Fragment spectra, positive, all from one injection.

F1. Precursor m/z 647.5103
strong (>30%): 279.235 [C18H31O2+]
medium (5-30%): 297.245 [C18H33O3+] 280.238 261.224 [C18H29O+] 109.106 243.213 [C18H27+] 298.248 95.090 123.121
weak (<5%): 357.281 137.136 262.227 449.257 81.075 121.106 135.121 149.136 161.137 179.149 195.143 147.122 209.158 187.141 151.152 155.111 281.238 131.090 315.252 223.176 159.121 139.118 163.152 165.131 244.216 151.116 251.239
Annotation: Best ion formula, uncertain: C36H71O9+. (p = 0.57). Retention 6.2 min.

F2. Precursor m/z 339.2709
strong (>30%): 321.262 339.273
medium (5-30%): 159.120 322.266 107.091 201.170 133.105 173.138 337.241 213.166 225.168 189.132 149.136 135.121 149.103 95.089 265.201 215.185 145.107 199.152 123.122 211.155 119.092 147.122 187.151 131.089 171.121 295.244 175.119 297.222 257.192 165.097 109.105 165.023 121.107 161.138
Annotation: Ion formula C24H35O+; adduct and structure open. A better scan would help confirm this. Retention 6.2 min.

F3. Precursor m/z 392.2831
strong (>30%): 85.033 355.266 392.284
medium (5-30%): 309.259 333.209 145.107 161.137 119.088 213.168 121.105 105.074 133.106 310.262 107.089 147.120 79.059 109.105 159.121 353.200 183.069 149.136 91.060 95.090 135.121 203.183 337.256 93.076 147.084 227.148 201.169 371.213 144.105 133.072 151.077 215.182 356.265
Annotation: Best ion formula, uncertain: C23H38NO4+. A better scan would help confirm this. Some main peaks are unassigned, so the spectrum may be mixed. Retention 6.0 min.

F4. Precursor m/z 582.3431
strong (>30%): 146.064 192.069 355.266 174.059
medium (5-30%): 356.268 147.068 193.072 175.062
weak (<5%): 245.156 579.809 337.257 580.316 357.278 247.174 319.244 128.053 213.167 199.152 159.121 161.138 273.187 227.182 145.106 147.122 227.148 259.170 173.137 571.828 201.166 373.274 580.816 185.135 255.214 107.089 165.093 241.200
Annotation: Ion formula C34H48NO7+; adduct and structure open. A better scan would help confirm this. Some main peaks are unassigned, so the spectrum may be mixed. Retention 6.3 min.

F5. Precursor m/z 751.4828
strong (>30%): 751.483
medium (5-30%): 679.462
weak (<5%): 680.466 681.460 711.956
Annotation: Best ion formula, uncertain: C36H72NaO14+. Another ion of the same compound would help confirm this. (p = 0.78). Retention 6.3 min.

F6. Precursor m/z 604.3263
strong (>30%): 214.051 [C12H8NO3+] 604.326 [precursor] 413.267
medium (5-30%): 215.053 165.095 414.273 431.277 357.279 355.266 602.320
weak (<5%): 601.824 449.261 [C25H37O7+] 561.347 148.009 601.358 192.069 155.014 356.274 601.293 133.090 135.121 151.077 562.348 601.416 602.438 602.821 193.073 146.065 166.099 161.137 173.027 579.351 163.153 174.059 207.010 571.369
Annotation: Ion C34H47NNaO7+, likely [M+Na]+ of C34H47NO7; structure open. Likely class: Steroids and steroid derivatives. Another ion of the same compound would help confirm this. (p = 0.88). Retention 6.3 min.

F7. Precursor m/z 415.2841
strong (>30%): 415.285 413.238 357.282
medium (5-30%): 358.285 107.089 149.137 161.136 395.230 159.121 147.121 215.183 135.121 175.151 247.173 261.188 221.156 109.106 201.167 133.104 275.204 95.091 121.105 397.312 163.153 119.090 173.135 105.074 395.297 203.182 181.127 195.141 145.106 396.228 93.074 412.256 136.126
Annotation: Ion formula C24H40NaO4+; adduct and structure open. A better scan would help confirm this. Retention 6.2 min.

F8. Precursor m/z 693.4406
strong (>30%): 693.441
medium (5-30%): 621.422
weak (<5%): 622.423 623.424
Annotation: Ion C33H66NaO13+, likely [M+Na]+ of C33H66O13; structure open. Another ion of the same compound would help confirm this. (p = 0.87). Retention 6.1 min.

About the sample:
Sample origin: Mus musculus
Acquired on: impact
Sample: method: LC-MS C18 positive ESI, maXis Impact; time: day 28 post-infection; material: feces; infection phase: post; extract: 50% methanol; health: Chagas disease (infected); latitude and longitude as deposited: 32.84 N, 117.26 W; treatment: Trypanosoma cruzi infection (CL+Luc)
MassIVE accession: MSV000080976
